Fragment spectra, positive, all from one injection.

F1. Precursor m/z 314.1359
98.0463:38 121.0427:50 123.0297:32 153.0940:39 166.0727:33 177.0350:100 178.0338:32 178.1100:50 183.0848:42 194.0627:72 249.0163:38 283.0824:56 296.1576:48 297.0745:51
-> Tentative composition C18H20NO4+. This scan alone may not settle the call. Retention time: 90 s.

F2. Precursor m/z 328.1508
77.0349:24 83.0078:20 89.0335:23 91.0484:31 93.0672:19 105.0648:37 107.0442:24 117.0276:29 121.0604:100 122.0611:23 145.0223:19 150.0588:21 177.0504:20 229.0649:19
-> No confident formula. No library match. Retention time: 96 s.

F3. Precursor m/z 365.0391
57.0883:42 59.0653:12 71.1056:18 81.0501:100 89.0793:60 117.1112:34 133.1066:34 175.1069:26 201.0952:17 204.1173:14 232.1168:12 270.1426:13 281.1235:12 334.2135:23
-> No confident formula. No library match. Retention time: 132 s.

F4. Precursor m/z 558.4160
73.0640:61[C4H9O+] 89.0233:31[C3H5O3+] 89.0604:100[C4H9O2+] 133.0842:57[C6H13O3+] 134.0893:35 177.1139:52 230.0157:27 242.2904:44 265.1553:53[C19H21O+] 298.1004:28 487.2318:26 541.3920:46[C27H57O10+ (NH3 lost)] 542.3929:32[C26H56NO10+ (CH4 lost)] 558.4186:65[C27H60NO10+ precursor]
-> Tentative composition C27H60NO10+. This scan alone may not settle the call. Confidence 0.83. Retention time: 134 s.

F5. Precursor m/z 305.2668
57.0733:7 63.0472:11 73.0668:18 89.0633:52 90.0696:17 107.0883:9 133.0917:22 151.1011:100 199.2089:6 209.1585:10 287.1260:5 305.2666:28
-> Tentative composition C17H37O4+. Much of the strong signal is not assigned to this ion. Retention time: 153 s.

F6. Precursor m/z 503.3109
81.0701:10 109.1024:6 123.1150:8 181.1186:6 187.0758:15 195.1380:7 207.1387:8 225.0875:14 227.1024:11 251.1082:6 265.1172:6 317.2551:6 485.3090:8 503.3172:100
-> Small ions: 109.1024 C8H13+, 81.0701 C6H9+. Candidate ion formulas, none certain: C28H43N2O6+ (86% of fragment height). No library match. Retention time: 175 s.

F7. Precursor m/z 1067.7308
177.0914:14[C11H13O2+] 370.1272:18 484.3364:13 506.4222:8 573.3755:15 587.5342:6 593.3652:7 711.5364:11 721.4373:7 789.4203:10 805.4021:6 1032.5979:14 1051.5726:6 1067.7195:100[C54H99N8O13+ precursor]
-> Tentative composition C54H99N8O13+. This ion alone may not settle the call. Confidence 0.70. Retention time: 180 s.

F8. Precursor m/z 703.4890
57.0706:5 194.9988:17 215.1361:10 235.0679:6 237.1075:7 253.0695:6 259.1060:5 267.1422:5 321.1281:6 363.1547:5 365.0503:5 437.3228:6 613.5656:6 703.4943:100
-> Small ions: 57.0706 C4H9+. No confident formula. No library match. Retention time: 182 s.

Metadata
Sample origin: Antarctic bacteria
MS platform: Agilent QTOF
Preparation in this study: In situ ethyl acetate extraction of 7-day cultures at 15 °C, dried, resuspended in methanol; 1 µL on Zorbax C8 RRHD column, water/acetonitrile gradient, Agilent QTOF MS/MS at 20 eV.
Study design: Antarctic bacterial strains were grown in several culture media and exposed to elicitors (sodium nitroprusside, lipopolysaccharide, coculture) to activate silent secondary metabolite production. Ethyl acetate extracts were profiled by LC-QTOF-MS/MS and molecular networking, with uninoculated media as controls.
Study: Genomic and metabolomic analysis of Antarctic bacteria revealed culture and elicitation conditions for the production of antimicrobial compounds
Keywords: Metabolome, Antarctic, Bacteria
